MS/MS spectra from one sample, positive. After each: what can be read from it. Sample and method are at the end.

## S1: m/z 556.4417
S (> 20 %):
89.0603 [C4H9O2+], 133.0861 [C6H13O3+], 371.2278 [C16H35O9+], 177.1123 [C8H17O4+]
M (5–20 %):
270.2794 [C17H36NO+], 303.3391, 130.0864, 283.1746, 218.7721, 107.0708 [C4H11O3+]
W (≤ 5 %):
221.1386 [C10H21O5+], 239.1499 [C10H23O6+], 327.2021 [C14H31O8+], 87.0447 [C4H7O2+]
Annotation: [M+NH4]+ of C28H58O9; probably Octaethylene glycol monododecyl ether, CCCCCCCCCCCCOCCOCCOCCOCCOCCOCCOCCOCCO or a near isomer. Class: Organooxygen compounds. Estimated probability 0.73. RT 12.6 min.
Structure candidates for C28H58O9 [M+NH4]+, most likely first: Octaethylene glycol monododecyl ether, CCCCCCCCCCCCOCCOCCOCCOCCOCCOCCOCCOCCO (73%) | none of these (27%)

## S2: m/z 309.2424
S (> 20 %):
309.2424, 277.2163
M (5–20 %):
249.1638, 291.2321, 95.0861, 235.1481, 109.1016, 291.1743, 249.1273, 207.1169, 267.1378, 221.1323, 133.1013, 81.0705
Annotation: The ion is C19H33O3+. RT 12.6 min.

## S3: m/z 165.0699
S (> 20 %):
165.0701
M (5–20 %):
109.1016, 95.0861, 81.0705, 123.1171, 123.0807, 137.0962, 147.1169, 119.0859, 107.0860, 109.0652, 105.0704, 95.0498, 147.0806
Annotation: Formula: undetermined. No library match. RT 12.7 min.

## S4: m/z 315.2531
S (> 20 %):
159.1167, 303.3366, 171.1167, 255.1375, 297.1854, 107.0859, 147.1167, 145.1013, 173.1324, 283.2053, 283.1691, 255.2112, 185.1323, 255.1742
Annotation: Best ion formula, uncertain: C18H35O4+. RT 12.8 min.

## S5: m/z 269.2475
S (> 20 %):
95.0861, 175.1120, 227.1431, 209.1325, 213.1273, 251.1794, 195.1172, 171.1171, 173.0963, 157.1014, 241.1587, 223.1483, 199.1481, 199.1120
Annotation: Best ion formula, uncertain: C17H33O2+. This spectrum alone may not be enough to confirm it. RT 12.8 min.

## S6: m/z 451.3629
S (> 20 %):
89.0603, 133.0861, 71.0863 [C5H11+], 57.0706 [C4H9+], 85.1018 [C6H13+], 177.1122
M (5–20 %):
130.0865, 283.1753 [C12H27O7+], 303.3470, 391.2654, 109.1016 [C8H13+], 97.1018 [C7H13+], 95.0863 [C7H11+], 257.2475 [C16H33O2+]
Annotation: Tentatively Hexaethylene glycol monododecyl ether, CCCCCCCCCCCCOCCOCCOCCOCCOCCOCCO or a related isomer (C24H50O7, [M+H]+). Class: Organooxygen compounds. Estimated probability 0.52. RT 12.8 min.
Structure candidates for C24H50O7 [M+H]+, most likely first: Hexaethylene glycol monododecyl ether, CCCCCCCCCCCCOCCOCCOCCOCCOCCOCCO (52%) | none of these (48%)

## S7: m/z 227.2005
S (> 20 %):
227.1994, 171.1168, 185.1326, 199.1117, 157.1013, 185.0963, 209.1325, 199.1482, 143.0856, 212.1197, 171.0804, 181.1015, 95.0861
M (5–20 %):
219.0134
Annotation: Best ion formula, uncertain: C14H27O2+. Another ion of the same compound would help confirm this. RT 12.8 min.

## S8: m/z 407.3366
S (> 20 %):
89.0603, 133.0862, 219.1454, 71.0862 [C5H11+], 303.3298, 85.1018 [C6H13+], 57.0707 [C4H9+], 121.1015 [C9H13+], 133.1017 [C10H13+], 95.0861 [C7H11+], 239.1495 [C10H23O6+], 107.0861 [C8H11+], 159.1171 [C12H15+]
M (5–20 %):
263.1430
Annotation: [M+H]+ of C22H46O6; probably Laureth-5, CCCCCCCCCCCCOCCOCCOCCOCCOCCO or a near isomer. Class: Organooxygen compounds. Estimated probability 0.81. RT 12.8 min.
Structure candidates for C22H46O6 [M+H]+, most likely first: Laureth-5, CCCCCCCCCCCCOCCOCCOCCOCCOCCO (50%) | CCCCCCC(C)CCCCOCCOCCOCCOCCOCCO (5%) | none of these (45%)

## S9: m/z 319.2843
S (> 20 %):
95.0861 [C7H11+], 121.1016 [C9H13+], 109.1017 [C8H13+], 93.0704 [C7H9+], 135.1170 [C10H15+], 81.0705 [C6H9+], 149.1326 [C11H17+], 301.2162, 107.0859 [C8H11+], 147.1167 [C11H15+], 133.1013 [C10H13+], 163.1480 [C12H19+], 119.0858 [C9H11+], 291.2314
Annotation: C18H39O4+; most likely C18H38O4 as [M+H]+. No structure assigned. Estimated probability 0.78. RT 12.9 min.

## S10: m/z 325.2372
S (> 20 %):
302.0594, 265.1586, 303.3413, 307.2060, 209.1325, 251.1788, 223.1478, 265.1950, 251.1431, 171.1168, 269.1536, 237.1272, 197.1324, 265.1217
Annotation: Best ion formula, uncertain: C19H33O4+. A better scan would help confirm this. RT 12.9 min.

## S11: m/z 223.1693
S (> 20 %):
223.1693 [C14H23O2+ precursor]
M (5–20 %):
167.1067 [C10H15O2+], 125.0964 [C8H13O+], 195.1170
W (≤ 5 %):
57.0707 [C4H9+], 181.1011, 208.1248, 107.0859 [C8H11+], 95.0860 [C7H11+], 163.1121 [C11H15O+], 109.1016 [C8H13+], 81.0705 [C6H9+], 121.1015 [C9H13+], 208.0878
Annotation: C14H23O2+; most likely C14H22O2 as [M+H]+. No structure assigned. Estimated probability 0.85. RT 12.9 min.
Structure candidates for C14H22O2 [M+H]+, most likely first: 2,5-Di-tert-butylhydroquinone, CC(C)(C)c1cc(O)c(C(C)(C)C)cc1O (8%) | 2,6-Di-tert-butylhydroquinone, CC(C)(C)c1cc(O)cc(C(C)(C)C)c1O (7%) | 3-ethenyl-7,9,11-trimethyl-2,4-dioxaspiro[5.5]undec-9-ene, C=CC1OCC2(CO1)C(C)C=C(C)CC2C (4%) | none of these (81%)

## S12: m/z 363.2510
S (> 20 %):
363.2513 [C20H36NaO4+ precursor]
M (5–20 %):
303.3360
W (≤ 5 %):
109.1015 [C8H13+], 95.0861 [C7H11+], 81.0706 [C6H9+], 121.1015 [C9H13+], 331.2269 [C19H32NaO3+], 345.2796, 123.1172 [C9H15+], 345.2425 [C20H34NaO3+], 119.0859 [C9H11+], 133.1015 [C10H13+], 107.0860 [C8H11+], 135.1171 [C10H15+]
Annotation: Best ion formula, uncertain: C20H36NaO4+. Estimated probability 0.57. RT 12.9 min.
Structure candidates for C20H36O4 [M+Na]+, most likely first: 11-deoxy Prostaglandin F1-beta, CCCCCC(O)C=CC1CCC(O)C1CCCCCCC(=O)O (13%) | none of these (87%)

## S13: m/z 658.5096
S (> 20 %):
89.0603 [C4H9O2+], 133.0861 [C6H13O3+], 459.2799 [C20H43O11+], 177.1123 [C8H17O4+]
M (5–20 %):
130.0863, 87.0447 [C4H7O2+], 303.3412, 107.0707 [C4H11O3+], 658.5050 [C33H72NO11+ precursor], 221.1380
W (≤ 5 %):
283.1746, 239.1486, 415.2527, 371.2275
Annotation: C33H72NO11+; most likely C33H68O11 as [M+NH4]+. No structure assigned. Class: Organooxygen compounds. Estimated probability 0.76. RT 12.9 min.
Structure candidates for C33H68O11 [M+NH4]+, most likely first: C13-Alcohol-10-ethoxylate, CCCCCCCCCCCCCOCCOCCOCCOCCOCCOCCOCCOCCOCCOCCO (23%) | CCCCCCCCCCCC(C)OCCOCCOCCOCCOCCOCCOCCOCCOCCOCCO (20%) | CC(C)CCCCCCCCCCOCCOCCOCCOCCOCCOCCOCCOCCOCCOCCO (5%) | none of these (52%)

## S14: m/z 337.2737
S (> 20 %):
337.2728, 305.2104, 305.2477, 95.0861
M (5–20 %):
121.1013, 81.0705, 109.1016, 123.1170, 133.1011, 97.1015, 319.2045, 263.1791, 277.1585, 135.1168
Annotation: Neutral losses: CH4O to 305.2477. Fragments with one fitting formula: 135.1168 C10H15+, 133.1011 C10H13+, 123.1170 C9H15+, 121.1013 C9H13+, 109.1016 C8H13+, 97.1015 C7H13+, 95.0861 C7H11+, 81.0705 C6H9+. Formula: undetermined. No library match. RT 12.9 min.

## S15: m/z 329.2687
S (> 20 %):
145.1013 [C11H13+], 159.1167 [C12H15+], 95.0860 [C7H11+], 185.1326, 81.0705 [C6H9+], 133.1013 [C10H13+], 149.1324 [C11H17+], 171.1165 [C13H15+], 119.0857 [C9H11+], 297.1851, 107.0859 [C8H11+], 109.1013 [C8H13+], 187.1479, 303.3473
Annotation: Best ion formula, uncertain: C19H37O4+. Estimated probability 0.81. RT 13.1 min.

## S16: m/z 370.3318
S (> 20 %):
308.2948 [C20H38NO+], 106.0867 [C4H12NO2+]
M (5–20 %):
370.3325 [C22H44NO3+ precursor], 136.0426, 236.0793
W (≤ 5 %):
235.0753, 309.2787, 292.1410
Annotation: Probably FA 18:1 amide of 2-(2-aminoethoxy)ethanol, C22H43NO3, as [M+H]+. Estimated probability 0.75. RT 13.1 min.

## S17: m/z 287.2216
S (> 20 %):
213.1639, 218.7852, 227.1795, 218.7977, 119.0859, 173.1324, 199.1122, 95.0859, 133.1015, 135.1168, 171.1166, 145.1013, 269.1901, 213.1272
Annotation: Best ion formula, uncertain: C16H31O4+. RT 13.1 min.

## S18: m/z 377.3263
S (> 20 %):
109.1017 [C8H13+], 81.0706 [C6H9+], 95.0862 [C7H11+], 303.3380, 345.2428, 121.1016 [C9H13+], 119.0859 [C9H11+], 359.2591, 149.1330 [C11H17+], 69.0706 [C5H9+], 123.1173 [C9H15+], 159.1169 [C12H15+], 183.1171, 67.0551 [C5H7+]
Annotation: Best ion formula, uncertain: C21H45O5+. Estimated probability 0.56. RT 13.1 min.

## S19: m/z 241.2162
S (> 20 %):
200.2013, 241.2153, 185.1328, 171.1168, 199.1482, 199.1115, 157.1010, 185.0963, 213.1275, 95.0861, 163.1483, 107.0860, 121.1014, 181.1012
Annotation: Best ion formula, uncertain: C15H29O2+. RT 13.1 min.

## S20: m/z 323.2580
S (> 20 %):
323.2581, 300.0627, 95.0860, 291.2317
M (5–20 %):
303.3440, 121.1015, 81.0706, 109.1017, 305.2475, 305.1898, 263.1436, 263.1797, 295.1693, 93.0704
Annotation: The ion is C20H35O3+. RT 13.2 min.

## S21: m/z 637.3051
S (> 20 %):
581.2427 [C29H43O8P2+], 337.0237 [C11H15O8P2+], 525.1803 [C25H35O8P2+], 637.3050 [C33H51O8P2+ precursor], 393.0862 [C15H23O8P2+]
M (5–20 %):
469.1172, 147.1169 [C11H15+], 57.0707 [C4H9+], 83.0498 [C5H7O+], 239.0469 [C11H12O4P+]
W (≤ 5 %):
413.0544, 303.3308, 227.0470, 295.1099
Annotation: Tentatively CC(C)(C)c1ccc(OP2(=O)OCC3(CO2)COP(=O)(Oc2ccc(C(C)(C)C)cc2C(C)(C)C)OC3)c(C(C)(C)C)c1 (C33H50O8P2, [M+H]+). Class: Organic phosphoric acids and derivatives. Estimated probability 0.65. RT 13.2 min.
Structure candidates for C33H50O8P2 [M+H]+, most likely first: CC(C)(C)c1ccc(OP2(=O)OCC3(CO2)COP(=O)(Oc2ccc(C(C)(C)C)cc2C(C)(C)C)OC3)c(C(C)(C)C)c1 (65%) | none of these (35%)

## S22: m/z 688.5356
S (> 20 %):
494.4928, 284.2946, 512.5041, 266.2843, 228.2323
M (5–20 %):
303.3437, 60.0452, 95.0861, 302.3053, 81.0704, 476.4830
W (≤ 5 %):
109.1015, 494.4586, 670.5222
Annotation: The ion is C38H74NO9+. RT 13.2 min.

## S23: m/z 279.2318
S (> 20 %):
279.2319 [C18H31O2+ precursor]
M (5–20 %):
247.1691, 219.0566, 95.0860 [C7H11+]
W (≤ 5 %):
109.1016 [C8H13+], 81.0704 [C6H9+], 123.1170 [C9H15+], 191.1067, 107.0860 [C8H11+], 57.0706 [C4H9+], 237.1641, 135.1168 [C10H15+], 223.1118, 125.0599 [C7H9O2+]
Annotation: The ion is C18H31O2+. Estimated probability 1.00. RT 13.3 min.

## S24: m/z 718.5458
S (> 20 %):
510.4882 [C32H64NO3+], 284.2949 [C18H38NO+], 528.4987 [C32H66NO4+], 266.2841
M (5–20 %):
244.2268, 492.4770, 254.2838, 303.3480, 60.0451 [C2H6NO+]
W (≤ 5 %):
474.3412, 95.0859 [C7H11+], 303.3265, 81.0703, 109.1017
Annotation: C39H76NO10+; most likely C39H75NO10 as [M+H]+. No structure assigned. Class: Sphingolipids. Estimated probability 0.92. RT 13.4 min.
Structure candidates for C39H75NO10 [M+H]+, most likely first: CCCCCCCCCCCCCCCC(O)C(COC1OC(C(=O)OC)C(O)C(O)C1O)NC(=O)C(O)CCCCCCCCCCCC (16%) | none of these (84%)

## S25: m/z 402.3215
S (> 20 %):
283.2632 [C18H35O2+]
M (5–20 %):
303.3430
W (≤ 5 %):
265.1879, 309.1651, 206.7710
Annotation: Best ion formula, uncertain: C22H44NO5+. Estimated probability 0.75. RT 13.4 min.

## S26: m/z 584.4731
S (> 20 %):
133.0861 [C6H13O3+], 89.0603 [C4H9O2+], 371.2277 [C16H35O9+], 177.1122 [C8H17O4+]
M (5–20 %):
130.0866, 283.1745, 107.0708 [C4H11O3+], 548.6130
W (≤ 5 %):
327.2022 [C14H31O8+], 221.1384 [C10H21O5+], 87.0448, 303.3459, 239.1493, 73.0656
Annotation: Tentatively CCCCCCCCCCCCCCOCCOCCOCCOCCOCCOCCOCCOCCO or a related isomer (C30H62O9, [M+NH4]+). Class: Organooxygen compounds. Estimated probability 0.59. RT 13.4 min.
Structure candidates for C30H62O9 [M+NH4]+, most likely first: CCCCCCCCCCCCCCOCCOCCOCCOCCOCCOCCOCCOCCO (59%) | none of these (41%)

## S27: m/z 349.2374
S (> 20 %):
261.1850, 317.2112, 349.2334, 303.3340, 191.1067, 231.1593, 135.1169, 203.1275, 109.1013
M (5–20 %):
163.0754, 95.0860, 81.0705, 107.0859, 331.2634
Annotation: Neutral losses: CH4O to 317.2112. Formula candidates: C21H33O4+ (86% of fragment height). Under C21H33O4+: peaks explained: 317.2112 C20H29O3+, 261.1850 C17H25O2+, 231.1593 C12H23O4+, 203.1275 C10H19O4+, 191.1067 C12H15O2+, 163.0754 C10H11O2+, 135.1169 C10H15+, 109.1013 C8H13+, 107.0859 C8H11+, 95.0860 C7H11+, 81.0705 C6H9+. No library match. RT 13.4 min.

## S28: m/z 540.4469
S (> 20 %):
89.0603, 133.0861, 327.2013 [C14H31O8+], 177.1122
M (5–20 %):
303.3324, 130.0865, 283.1757 [C12H27O7+], 239.1490 [C10H23O6+], 221.1386
W (≤ 5 %):
107.0707 [C4H11O3+], 87.0448, 270.2794, 131.0706, 243.1980
Annotation: Tentatively CCCCCCCCCCCCCCOCCOCCOCCOCCOCCOCCOCCO or a related isomer (C28H58O8, [M+NH4]+). Class: Organooxygen compounds. Estimated probability 0.59. RT 13.4 min.
Structure candidates for C28H58O8 [M+NH4]+, most likely first: CCCCCCCCCCCCCCOCCOCCOCCOCCOCCOCCOCCO (59%) | none of these (41%)

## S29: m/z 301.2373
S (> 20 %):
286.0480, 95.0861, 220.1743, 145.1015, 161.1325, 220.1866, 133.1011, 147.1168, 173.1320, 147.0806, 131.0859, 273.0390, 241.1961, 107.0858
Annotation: Best ion formula, uncertain: C17H33O4+. This spectrum alone may not be enough to confirm it. RT 13.4 min.

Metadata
Listed for the study as a whole: Synechococcus, environmental samples
MS platform: Orbitrap QExactive HF
Preparation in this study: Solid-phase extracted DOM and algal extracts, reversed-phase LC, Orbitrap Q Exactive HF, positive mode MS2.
Material: marine DOM
Study: DOM Interlab-LCMS 2021 - lab15
